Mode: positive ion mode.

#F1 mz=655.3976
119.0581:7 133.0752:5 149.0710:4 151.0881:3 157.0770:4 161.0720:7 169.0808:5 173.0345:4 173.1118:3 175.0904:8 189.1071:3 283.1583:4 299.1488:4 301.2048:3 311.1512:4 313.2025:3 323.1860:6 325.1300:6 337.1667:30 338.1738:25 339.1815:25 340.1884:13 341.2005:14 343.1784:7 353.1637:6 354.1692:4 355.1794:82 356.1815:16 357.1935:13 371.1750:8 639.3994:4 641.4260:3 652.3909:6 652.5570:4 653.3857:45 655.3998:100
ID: Ion formula C40H56NaO6+; adduct and structure open. A better scan would help confirm this. RT 443 s.

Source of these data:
Sample origin: Sarcophyton glaucum
Instrument: maXis
This injection: method: C18 reverse phase, ESI positive, maXis; extract: dichloromethane-methanol (1:1); latitude and longitude as deposited: 7.54 N, 134.47 E; material: soft coral tissue, dried; genotype: clade D
Study: Sarcophyton coral samples from Palau
Tags: coral
